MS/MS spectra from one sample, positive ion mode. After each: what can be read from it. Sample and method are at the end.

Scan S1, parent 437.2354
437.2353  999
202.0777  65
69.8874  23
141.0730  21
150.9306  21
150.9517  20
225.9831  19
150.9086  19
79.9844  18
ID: The ion is C18H38NaO10+. Another ion of the same compound would help confirm this. tR 717 s. Collision energy 25.

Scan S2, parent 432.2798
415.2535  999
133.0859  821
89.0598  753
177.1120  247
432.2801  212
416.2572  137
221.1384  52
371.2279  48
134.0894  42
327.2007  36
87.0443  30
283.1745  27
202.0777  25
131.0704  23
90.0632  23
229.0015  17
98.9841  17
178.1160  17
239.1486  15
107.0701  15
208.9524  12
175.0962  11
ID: Assigned ions: 415.2535 C18H39O10+, 133.0859 C6H13O3+. [M+NH4]+ of C18H38O10, probably Nonaethylene glycol, OCCOCCOCCOCCOCCOCCOCCOCCOCCO. Likely class: Organooxygen compounds. tR 717 s. Collision energy 25.
Ranked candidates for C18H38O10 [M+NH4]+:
- Nonaethylene glycol, OCCOCCOCCOCCOCCOCCOCCOCCOCCO: 0.86
- not listed: 0.14

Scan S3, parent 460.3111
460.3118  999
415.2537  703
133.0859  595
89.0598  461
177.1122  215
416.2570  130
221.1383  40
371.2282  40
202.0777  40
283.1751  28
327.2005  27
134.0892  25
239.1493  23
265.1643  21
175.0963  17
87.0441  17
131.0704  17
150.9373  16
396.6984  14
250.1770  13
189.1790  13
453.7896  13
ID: Main product ions: 415.2537 C18H39O10+, 371.2282 C16H35O9+, 221.1383 C10H21O5+, 177.1122 C8H17O4+, 133.0859 C6H13O3+, 89.0598 C4H9O2+. Tentatively PEG-10EO, CCOCCOCCOCCOCCOCCOCCOCCOCCOCCO (C20H42O10, [M+NH4]+). Likely class: Organooxygen compounds. tR 717 s. Collision energy 25.
Ranked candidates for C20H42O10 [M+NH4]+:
- PEG-10EO, CCOCCOCCOCCOCCOCCOCCOCCOCCOCCO: 0.54
- not listed: 0.46

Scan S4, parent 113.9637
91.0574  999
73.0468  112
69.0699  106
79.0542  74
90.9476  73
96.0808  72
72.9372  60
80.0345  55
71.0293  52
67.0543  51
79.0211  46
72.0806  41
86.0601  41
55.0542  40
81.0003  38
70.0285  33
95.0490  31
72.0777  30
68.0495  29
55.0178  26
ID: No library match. Formula: undetermined. tR 721 s. Collision energy 25.

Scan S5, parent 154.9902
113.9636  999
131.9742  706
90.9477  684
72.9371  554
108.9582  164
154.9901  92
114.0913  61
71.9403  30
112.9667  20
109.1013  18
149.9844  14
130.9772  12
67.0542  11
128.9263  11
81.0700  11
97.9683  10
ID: Likely inorganic or metal-containing ion. tR 722 s. Collision energy 25.

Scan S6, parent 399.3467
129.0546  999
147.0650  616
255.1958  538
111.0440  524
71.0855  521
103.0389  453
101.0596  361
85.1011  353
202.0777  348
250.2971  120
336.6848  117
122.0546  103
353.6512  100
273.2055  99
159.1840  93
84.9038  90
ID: Assigned ions: 255.1958 C15H27O3+, 147.0650 C6H11O4+, 129.0546 C6H9O3+, 111.0440 C6H7O2+, 103.0389 C4H7O3+, 71.0855 C5H11+. C24H47O4+; most likely C24H46O4 as [M+H]+. No structure assigned. tR 727 s. Collision energy 25.
Ranked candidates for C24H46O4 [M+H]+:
- bis(7-methyloctyl) hexanedioate, CC(C)CCCCCCOC(=O)CCCCC(=O)OCCCCCCC(C)C: 0.21
- bis(3,5,5-trimethylhexyl) hexanedioate, CC(CCOC(=O)CCCCC(=O)OCCC(C)CC(C)(C)C)CC(C)(C)C: 0.05
- not listed: 0.74

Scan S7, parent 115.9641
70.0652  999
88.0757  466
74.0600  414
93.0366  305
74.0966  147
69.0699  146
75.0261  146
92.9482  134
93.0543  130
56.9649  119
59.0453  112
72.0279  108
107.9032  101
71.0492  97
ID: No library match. Formula: undetermined. tR 729 s. Collision energy 25.

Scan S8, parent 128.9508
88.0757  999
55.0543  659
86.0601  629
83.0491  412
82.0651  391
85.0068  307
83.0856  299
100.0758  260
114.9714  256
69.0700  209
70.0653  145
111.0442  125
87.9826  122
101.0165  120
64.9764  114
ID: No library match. Formula: undetermined. tR 729 s. Collision energy 25.

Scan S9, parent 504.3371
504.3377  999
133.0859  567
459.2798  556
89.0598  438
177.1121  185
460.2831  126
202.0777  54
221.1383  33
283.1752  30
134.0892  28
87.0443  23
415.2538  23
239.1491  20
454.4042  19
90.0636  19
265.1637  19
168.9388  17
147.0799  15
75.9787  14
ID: Main product ions: 459.2798 C20H43O11+, 177.1121 C8H17O4+, 133.0859 C6H13O3+, 89.0598 C4H9O2+. Tentatively CCOCCOCCOCCOCCOCCOCCOCCOCCOCCOCCO (C22H46O11, [M+NH4]+). Likely class: Organooxygen compounds. tR 730 s. Collision energy 25.
Ranked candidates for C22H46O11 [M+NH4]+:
- CCOCCOCCOCCOCCOCCOCCOCCOCCOCCOCCO: 0.62
- OCCOCCOCCOCCOCCCCOCCOCCOCCOCCOCCO: 0.03
- not listed: 0.35

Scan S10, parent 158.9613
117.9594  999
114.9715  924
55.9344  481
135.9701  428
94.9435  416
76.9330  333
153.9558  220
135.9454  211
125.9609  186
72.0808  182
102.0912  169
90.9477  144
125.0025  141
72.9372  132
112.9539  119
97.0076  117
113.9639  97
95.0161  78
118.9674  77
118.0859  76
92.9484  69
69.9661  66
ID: Likely inorganic or metal-containing ion. tR 731 s. Collision energy 25.

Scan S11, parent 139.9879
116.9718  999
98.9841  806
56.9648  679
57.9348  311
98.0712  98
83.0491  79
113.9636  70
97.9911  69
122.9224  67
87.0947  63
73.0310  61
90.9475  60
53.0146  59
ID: Likely inorganic or metal-containing ion. tR 731 s. Collision energy 25.

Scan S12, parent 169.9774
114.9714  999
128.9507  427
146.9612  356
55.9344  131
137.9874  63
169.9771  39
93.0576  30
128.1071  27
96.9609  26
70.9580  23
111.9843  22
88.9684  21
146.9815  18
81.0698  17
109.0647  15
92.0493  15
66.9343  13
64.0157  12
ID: Likely inorganic or metal-containing ion. tR 738 s. Collision energy 25.

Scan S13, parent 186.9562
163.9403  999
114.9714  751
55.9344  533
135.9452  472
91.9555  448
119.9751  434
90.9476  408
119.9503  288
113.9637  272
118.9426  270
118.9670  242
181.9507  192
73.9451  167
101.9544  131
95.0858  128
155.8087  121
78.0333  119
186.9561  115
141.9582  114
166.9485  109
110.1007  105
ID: Likely inorganic or metal-containing ion. tR 739 s. Collision energy 25.

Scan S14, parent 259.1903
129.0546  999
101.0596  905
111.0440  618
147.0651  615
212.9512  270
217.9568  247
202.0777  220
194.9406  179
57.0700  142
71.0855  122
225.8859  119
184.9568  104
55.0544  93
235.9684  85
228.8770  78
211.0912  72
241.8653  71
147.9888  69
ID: Fragment formulas: 147.0651 C6H11O4+, 129.0546 C6H9O3+, 111.0440 C6H7O2+, 101.0596 C5H9O2+. [M+H]+ of C14H26O4; probably Mono(2-ethylhexyl) adipate, CCCCC(CC)COC(=O)CCCCC(=O)O or a near isomer. tR 739 s. Collision energy 25.
Ranked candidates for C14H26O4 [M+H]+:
- Mono(2-ethylhexyl) adipate, CCCCC(CC)COC(=O)CCCCC(=O)O: 0.19
- Diisobutyl adipate, CC(C)COC(=O)CCCCC(=O)OCC(C)C: 0.04
- not listed: 0.77

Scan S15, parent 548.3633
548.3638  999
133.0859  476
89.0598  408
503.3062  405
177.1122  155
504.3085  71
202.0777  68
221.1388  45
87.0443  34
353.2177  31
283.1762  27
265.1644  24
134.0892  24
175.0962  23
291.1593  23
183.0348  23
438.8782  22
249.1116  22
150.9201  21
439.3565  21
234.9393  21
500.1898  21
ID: C24H54NO12+; most likely C24H50O12 as [M+NH4]+. No structure assigned. Likely class: Organooxygen compounds. tR 741 s. Collision energy 25.
Ranked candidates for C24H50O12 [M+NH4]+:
- CCOCCOCCOCCOCCOCCOCCOCCOCCOCCOCCOCCO (in silico): 0.17
- not listed: 0.83

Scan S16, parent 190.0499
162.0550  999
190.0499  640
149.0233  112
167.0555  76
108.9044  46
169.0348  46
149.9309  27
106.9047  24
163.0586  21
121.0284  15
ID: Assigned ions: 162.0550 C9H8NO2+, 149.0233 C8H5O3+. Best ion formula, uncertain: C10H8NO3+. tR 743 s. Collision energy 25.
Ranked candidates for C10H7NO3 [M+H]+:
- 2-methylisoquinoline-1,3,4-trione, CN1C(=O)C(=O)c2ccccc2C1=O: 0.08
- Kynurenic acid, O=C(O)c1cc(=O)c2ccccc2[nH]1: 0.06
- not listed: 0.86

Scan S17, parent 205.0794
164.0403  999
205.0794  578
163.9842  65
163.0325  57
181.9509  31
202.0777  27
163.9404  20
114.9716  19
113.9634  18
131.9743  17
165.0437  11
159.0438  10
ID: Best ion formula, uncertain: C11H13N2S+. The call may need more than this one scan. tR 744 s. Collision energy 25.
Ranked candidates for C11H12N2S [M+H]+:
- 1-methyl-2-prop-2-enylsulfanylbenzimidazole, C=CCSc1nc2ccccc2n1C: 0.15
- not listed: 0.85

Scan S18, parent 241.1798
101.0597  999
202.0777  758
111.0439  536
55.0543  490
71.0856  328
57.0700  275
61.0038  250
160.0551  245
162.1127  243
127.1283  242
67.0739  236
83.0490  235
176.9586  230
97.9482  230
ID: [M+H-H2O]+ of C14H26O4; a weak lead is dibutyladipate, CCCCOC(=O)CCCCC(=O)OCCCC or something close to it. A better scan would help confirm this. tR 746 s. Collision energy 25.
Ranked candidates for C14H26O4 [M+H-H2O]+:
- dibutyladipate, CCCCOC(=O)CCCCC(=O)OCCCC: 0.27
- not listed: 0.73

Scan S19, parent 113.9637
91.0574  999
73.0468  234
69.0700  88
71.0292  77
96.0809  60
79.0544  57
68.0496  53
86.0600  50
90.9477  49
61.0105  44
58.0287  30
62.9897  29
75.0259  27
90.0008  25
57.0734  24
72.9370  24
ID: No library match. Formula: undetermined. tR 749 s. Collision energy 25.

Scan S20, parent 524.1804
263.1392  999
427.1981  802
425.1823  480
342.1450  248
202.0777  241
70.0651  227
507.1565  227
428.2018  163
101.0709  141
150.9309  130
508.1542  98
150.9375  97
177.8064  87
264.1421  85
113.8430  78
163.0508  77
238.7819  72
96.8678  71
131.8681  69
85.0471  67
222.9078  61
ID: Main product ions: 427.1981 C22H27N4O5+, 425.1823 C22H25N4O5+, 263.1392 C14H19N2O3+, 70.0651 C4H8N+. C22H30N5O8S+; most likely C22H26N4O8S as [M+NH4]+. No structure assigned. Likely class: Carboxylic acids and derivatives. tR 751 s. Collision energy 25.

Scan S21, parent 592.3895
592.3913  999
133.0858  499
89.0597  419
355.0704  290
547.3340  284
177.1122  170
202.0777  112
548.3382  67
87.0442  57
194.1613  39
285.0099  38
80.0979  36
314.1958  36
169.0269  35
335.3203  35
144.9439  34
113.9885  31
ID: Best ion formula, uncertain: C26H58NO13+. The call may need more than this one scan. tR 752 s. Collision energy 25.
Ranked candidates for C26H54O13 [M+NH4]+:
- CCOCCOCCOCCOCCOCCOCCOCCOCCOCCOCCOCCOCCO: 0.20
- OCCOCCOCCOCCOCCOCCCCOCCOCCOCCOCCOCCOCCO: 0.10
- not listed: 0.70

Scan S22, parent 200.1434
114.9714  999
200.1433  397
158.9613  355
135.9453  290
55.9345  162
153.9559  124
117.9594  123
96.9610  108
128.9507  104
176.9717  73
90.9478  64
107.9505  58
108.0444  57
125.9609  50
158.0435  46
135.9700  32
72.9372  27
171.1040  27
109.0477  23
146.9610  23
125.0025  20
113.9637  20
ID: Likely inorganic or metal-containing ion. The spectrum may be mixed. tR 752 s. Collision energy 25.

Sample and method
Organism: Homo sapiens
Acquired on: Thermo Fisher Scientific Orbitrap Fusion
Extract: methanol
Clinical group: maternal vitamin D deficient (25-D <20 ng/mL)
Material: infant stool
Run details: chromatography: Reversed phase; Phenomenex Luna C18 (100 mm x 1 mm, 3-micron, 100 angstrom Pore); sample source: Infant Stool MS Ionization
Dataset: Maternal Vitamin D Status Influences Neuroactive Metabolites in Breast Milk and Shapes the Infant Gut Metabolome
